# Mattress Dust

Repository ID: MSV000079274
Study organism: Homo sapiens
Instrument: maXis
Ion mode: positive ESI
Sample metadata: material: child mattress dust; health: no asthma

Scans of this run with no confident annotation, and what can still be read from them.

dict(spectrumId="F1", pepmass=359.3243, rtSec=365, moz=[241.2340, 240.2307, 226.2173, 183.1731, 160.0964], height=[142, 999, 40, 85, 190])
Likely CCCCCCCCCCCC(=O)NCCC[N+](C)(C)CC(O)CO or a close isomer (C20H43N2O3, [M]+). Likely class: Fatty Acyls.
Structure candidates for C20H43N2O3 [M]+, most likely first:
CCCCCCCCCCCC(=O)NCCC[N+](C)(C)CC(O)CO (0.72)
none of these (0.28)
Peak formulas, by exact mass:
m/z 160.0964 C7H14NO3+ loss of C13H29N
m/z 183.1731 C12H23O+ loss of C8H20N2O2
m/z 226.2173 C14H28NO+ loss of C6H15NO2
m/z 240.2307 C15H30NO+ loss of C5H13NO2

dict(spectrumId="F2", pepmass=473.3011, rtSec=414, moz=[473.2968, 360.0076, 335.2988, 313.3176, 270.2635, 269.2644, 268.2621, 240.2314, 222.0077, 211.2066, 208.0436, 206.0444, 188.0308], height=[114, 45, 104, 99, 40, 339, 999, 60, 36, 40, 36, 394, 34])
Ion C22H46N2NaO5S+, likely [M+Na]+ of C22H46N2O5S; structure open.
Structure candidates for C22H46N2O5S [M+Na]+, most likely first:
CCCCCCCCCCCCCC(=O)NCCC[N+](C)(C)CC(O)CS(=O)(=O)[O-] (0.38)
none of these (0.62)
Peak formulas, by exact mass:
m/z 240.2314 C15H30NO+
m/z 268.2621 C17H34NO+
m/z 313.3176 C19H41N2O+ loss of C3H5NaO4S
m/z 473.2968 C22H46N2NaO5S+ precursor

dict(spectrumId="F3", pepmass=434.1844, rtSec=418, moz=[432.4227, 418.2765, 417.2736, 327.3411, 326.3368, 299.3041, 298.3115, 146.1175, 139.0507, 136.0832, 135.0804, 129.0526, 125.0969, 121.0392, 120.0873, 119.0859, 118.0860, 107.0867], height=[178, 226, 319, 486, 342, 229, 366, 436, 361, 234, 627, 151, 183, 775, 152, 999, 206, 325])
Fragments with one fitting formula: 118.0860 C5H12NO2+, 107.0867 C8H11+. No formula scored well. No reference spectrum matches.

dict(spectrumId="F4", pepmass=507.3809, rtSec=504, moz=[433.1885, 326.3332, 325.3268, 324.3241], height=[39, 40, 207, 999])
Likely CCCCCCCCCCCCCCCCCC(=O)NCCC[N+](C)(C)CC(O)CS(=O)(=O)[O-] or a close isomer (C26H54N2O5S, [M+H]+).
Structure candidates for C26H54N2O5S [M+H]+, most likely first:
CCCCCCCCCCCCCCCCCC(=O)NCCC[N+](C)(C)CC(O)CS(=O)(=O)[O-] (0.74)
none of these (0.26)
Peak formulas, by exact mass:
m/z 324.3241 C21H42NO+ loss of C5H13NO4S
